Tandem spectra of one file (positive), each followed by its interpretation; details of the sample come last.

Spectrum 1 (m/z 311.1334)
80.9481 100.0 | 82.9453 13.7 | 90.9769 5.7 | 135.0033 67.7 C2H3N2O5+ | 138.9071 6.2 | 159.9437 4.3 | 164.9211 6.3 | 166.8628 4.5 | 176.0662 99.3 C5H10N3O4+ | 181.0101 4.7 | 212.0646 56.8 C6H11N3NaO4+ | 226.0145 5.9 | 276.0910 7.2 | 294.1006 6.3 | 311.1326 36.5 C11H20N4NaO5+ (precursor)
Annotation: C11H20N4NaO5+; most likely C11H20N4O5 as [M+Na]+. No structure assigned. Another ion of the same compound would help confirm this. tR 0.4 min.

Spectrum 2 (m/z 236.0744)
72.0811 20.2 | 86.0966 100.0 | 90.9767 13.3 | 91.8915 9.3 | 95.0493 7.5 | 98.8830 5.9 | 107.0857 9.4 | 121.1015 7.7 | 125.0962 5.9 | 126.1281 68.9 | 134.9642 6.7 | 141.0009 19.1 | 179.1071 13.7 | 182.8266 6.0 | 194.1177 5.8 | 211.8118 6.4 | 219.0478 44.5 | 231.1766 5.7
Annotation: Ion formula C12H14NO2S+; adduct and structure open. tR 4.3 min.

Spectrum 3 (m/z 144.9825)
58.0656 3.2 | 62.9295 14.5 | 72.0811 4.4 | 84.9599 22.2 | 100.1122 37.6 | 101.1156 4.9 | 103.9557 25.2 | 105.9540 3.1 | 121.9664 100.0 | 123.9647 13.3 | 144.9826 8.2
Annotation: Likely inorganic or metal-containing ion. tR 4.5 min.

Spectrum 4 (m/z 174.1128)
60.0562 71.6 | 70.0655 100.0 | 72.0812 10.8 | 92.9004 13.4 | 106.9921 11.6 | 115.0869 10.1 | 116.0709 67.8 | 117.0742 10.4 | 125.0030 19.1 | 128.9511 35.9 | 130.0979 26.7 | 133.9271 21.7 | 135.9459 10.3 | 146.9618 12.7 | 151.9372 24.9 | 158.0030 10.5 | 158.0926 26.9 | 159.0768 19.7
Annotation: C8H16NO3+; most likely C8H15NO3 as [M+H]+. No structure assigned. tR 0.6 min.

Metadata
Species: Homo sapiens
Instrument: Q Exactive
Material: serum
Project: U19 T1000 Serum Untargeted Metabolomics
